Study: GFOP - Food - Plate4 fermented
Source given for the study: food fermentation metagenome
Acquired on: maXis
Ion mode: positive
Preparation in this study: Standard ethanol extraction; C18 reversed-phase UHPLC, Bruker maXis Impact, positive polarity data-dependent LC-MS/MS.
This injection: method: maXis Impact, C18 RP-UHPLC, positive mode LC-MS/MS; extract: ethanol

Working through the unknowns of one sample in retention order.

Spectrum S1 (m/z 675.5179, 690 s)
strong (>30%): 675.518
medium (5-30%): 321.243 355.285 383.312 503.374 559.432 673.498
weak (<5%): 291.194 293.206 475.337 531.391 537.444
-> Tentative composition C39H72NaO7+. A better scan would help confirm this.

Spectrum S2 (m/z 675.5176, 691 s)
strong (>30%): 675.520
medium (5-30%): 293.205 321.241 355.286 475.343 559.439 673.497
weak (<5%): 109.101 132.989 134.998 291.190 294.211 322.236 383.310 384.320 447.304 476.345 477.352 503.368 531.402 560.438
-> Tentative composition C39H72NaO7+. A better scan would help confirm this.

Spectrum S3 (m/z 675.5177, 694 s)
strong (>30%): 675.518 [precursor]
medium (5-30%): 293.209 321.240 [C18H34NaO3+] 447.307 [C25H44NaO5+] 587.464
weak (<5%): 211.203 294.210 295.223 [C16H32NaO3+] 322.247 323.245 339.289 [C21H39O3+] 355.283 [C21H39O4+] 356.289 377.264 [C21H38NaO4+] 383.316 [C23H43O4+] 384.323 405.295 [C23H42NaO4+] 419.277 [C23H40NaO5+] 425.327 [C25H45O5+] 448.320 449.320 559.431 [C33H60NaO5+ loss of C6H12O2] 560.437 561.442 565.484 [C35H65O5+ loss of C4H7NaO2] 588.467 589.475 673.503
-> Tentative composition C39H72NaO7+.

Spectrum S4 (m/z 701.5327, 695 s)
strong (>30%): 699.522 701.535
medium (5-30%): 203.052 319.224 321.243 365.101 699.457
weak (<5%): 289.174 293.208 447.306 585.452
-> Tentative composition C41H74NaO7+. A better scan would help confirm this.

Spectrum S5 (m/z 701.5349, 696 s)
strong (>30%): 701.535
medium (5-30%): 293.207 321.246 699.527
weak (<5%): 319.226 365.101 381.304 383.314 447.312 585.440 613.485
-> Tentative composition C41H74NaO7+. A better scan would help confirm this.

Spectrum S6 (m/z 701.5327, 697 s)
strong (>30%): 701.535 [precursor]
medium (5-30%): 293.210 [C18H29O3+] 319.226 [C20H31O3+] 321.239 [C18H34NaO3+] 613.481
weak (<5%): 111.116 [C8H15+] 135.114 365.104 381.299 383.320 409.334 419.273 420.285 421.292 [C23H42NaO5+] 447.305 [C25H44NaO5+] 473.322 [C27H46NaO5+] 501.357 [C29H50NaO5+] 529.390 585.466 591.494 [C35H68NaO5+ loss of C6H6O2] 614.486 698.444 699.526
-> Tentative composition C41H74NaO7+.

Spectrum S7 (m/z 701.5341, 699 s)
strong (>30%): 701.534 [precursor]
medium (5-30%): 293.209 419.277
weak (<5%): 294.215 319.224 [C18H32NaO3+] 320.226 321.244 365.109 381.296 [C21H42NaO4+] 383.312 [C21H44NaO4+] 384.318 397.296 [C23H41O5+] 409.330 [C25H45O4+] 410.336 420.280 431.317 [C27H43O4+] 473.324 [C27H46NaO5+] 474.322 501.357 529.392 564.465 585.456 586.448 591.497 613.482 614.481 615.491 699.523
-> Tentative composition C41H74NaO7+.

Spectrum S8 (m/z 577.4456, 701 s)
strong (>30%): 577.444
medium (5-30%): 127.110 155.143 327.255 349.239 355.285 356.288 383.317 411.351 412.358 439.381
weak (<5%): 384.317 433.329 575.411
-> The ion is C33H62NaO6+. A better scan would help confirm this.

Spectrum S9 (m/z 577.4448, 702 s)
strong (>30%): 577.445 [precursor]
medium (5-30%): 327.253 [C19H35O4+] 383.315 [C23H43O4+ loss of C10H19NaO2] 411.349 439.379 [C27H51O4+ loss of C6H11NaO2] 461.357 [C27H50NaO4+ loss of C6H12O2]
weak (<5%): 99.080 [C6H11O+] 127.110 299.220 321.205 349.242 355.286 384.322 405.299 433.331 440.380 462.366
-> Tentative composition C33H62NaO6+.

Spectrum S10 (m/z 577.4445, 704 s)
strong (>30%): 577.446 [precursor]
medium (5-30%): 299.222 [C17H31O4+] 327.253 [C19H35O4+] 383.318 411.346 [C25H47O4+ loss of C8H15NaO2] 439.379 [C27H51O4+ loss of C6H11NaO2] 440.382 461.360 [C27H50NaO4+ loss of C6H12O2]
weak (<5%): 85.102 [C6H13+] 99.079 127.110 155.141 211.208 300.231 321.200 322.206 328.259 349.234 [C19H34NaO4+] 350.226 355.279 356.296 377.266 [C21H38NaO4+] 384.319 405.297 [C23H42NaO4+ loss of C10H20O2] 412.352 433.324 462.364 575.410
-> Tentative composition C33H62NaO6+.

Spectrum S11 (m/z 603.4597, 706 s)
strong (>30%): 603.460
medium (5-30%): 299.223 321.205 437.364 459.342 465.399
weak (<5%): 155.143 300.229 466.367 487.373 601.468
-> Tentative composition C35H64NaO6+.

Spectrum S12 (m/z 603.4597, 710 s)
strong (>30%): 603.460 [precursor]
medium (5-30%): 299.222 [C17H31O4+] 409.335 493.424 515.408
weak (<5%): 155.146 237.221 [C16H29O+] 300.226 321.203 [C17H30NaO4+] 327.258 381.297 431.317 487.365 494.429 516.402 601.467
-> Tentative composition C35H64NaO6+.

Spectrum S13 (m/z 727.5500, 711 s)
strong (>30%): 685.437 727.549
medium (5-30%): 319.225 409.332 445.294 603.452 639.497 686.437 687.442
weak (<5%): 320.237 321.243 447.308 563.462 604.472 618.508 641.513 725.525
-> Tentative composition C43H76NaO7+.

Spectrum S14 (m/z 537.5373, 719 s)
strong (>30%): 282.280 [C18H36NO+]
medium (5-30%): 281.296 [C18H37N2+] 283.284 299.307
-> [M+H]+ of C34H68N2O2; a weak lead is N-[2-(hexadecanoylamino)ethyl]hexadecanamide, CCCCCCCCCCCCCCCC(=O)NCCNC(=O)CCCCCCCCCCCCCCC or something close to it. Likely class: Fatty Acyls. A better scan would help confirm this. Confidence 0.65.
Ranked candidates for C34H68N2O2 [M+H]+: N-[2-(hexadecanoylamino)ethyl]hexadecanamide, CCCCCCCCCCCCCCCC(=O)NCCNC(=O)CCCCCCCCCCCCCCC: 0.65; 2-hexyl-N-[2-(2-hexyldecanoylamino)ethyl]decanamide, CCCCCCCCC(CCCCCC)C(=O)NCCNC(=O)C(CCCCCC)CCCCCCCC: 0.03; other: 0.32

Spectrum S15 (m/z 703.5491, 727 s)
strong (>30%): 703.549 [precursor]
medium (5-30%): 293.209 [C16H30NaO3+] 321.241 447.310 587.469
weak (<5%): 132.988 135.000 294.210 383.313 411.349 412.356 425.326 [C25H45O5+] 448.315 475.336 477.352 [C27H50NaO5+] 559.446 560.434 588.470 589.481 690.799 701.538
-> Tentative composition C41H76NaO7+.

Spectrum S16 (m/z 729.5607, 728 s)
strong (>30%): 661.536 729.565 [precursor]
medium (5-30%): 293.212 [C18H29O3+] 321.242 [C20H33O3+] 591.459 662.543 727.557
weak (<5%): 293.179 439.375 447.314 462.372 613.488 614.486 [C37H67NaO5+•] 663.550 [C39H76NaO6+ loss of C4H2O] 685.440 686.443 727.463
-> Tentative composition C43H78NaO7+.

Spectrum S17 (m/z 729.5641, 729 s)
strong (>30%): 729.565 [precursor]
medium (5-30%): 293.210 [C18H29O3+] 439.382 447.310 [C27H43O5+] 661.541 [C41H73O6+ loss of C2H5NaO] 662.550 [C41H74O6+•]
weak (<5%): 183.176 294.213 321.242 [C20H33O3+] 433.328 437.376 [C29H50NaO+] 459.340 461.363 [C29H49O4+] 591.461 613.476 614.490 663.549 [C39H76NaO6+ loss of C4H2O] 685.445 727.488 727.544
-> Tentative composition C43H78NaO7+.

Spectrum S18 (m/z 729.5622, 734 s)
strong (>30%): 729.564 [precursor]
medium (5-30%): 319.226 [C20H31O3+] 321.241 [C20H33O3+] 661.537 662.541
weak (<5%): 320.228 322.243 409.332 [C25H45O4+] 411.352 433.328 [C25H46NaO4+] 437.368 439.376 447.307 [C25H44NaO5+] 449.325 461.364 [C29H49O4+] 473.318 501.351 529.391 557.420 585.447 [C35H62NaO5+ loss of C8H16O2] 613.484 619.527 641.510 663.543 685.435 727.547 727.974
-> Tentative composition C43H78NaO7+.

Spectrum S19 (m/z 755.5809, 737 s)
strong (>30%): 755.582 [precursor]
medium (5-30%): 319.223 [C18H32NaO3+] 473.323 639.498 [C39H68NaO5+ loss of C6H12O2] 687.554 688.549
weak (<5%): 320.233 [C20H32O3+•] 451.336 [C25H48NaO5+]
-> Tentative composition C45H80NaO7+.
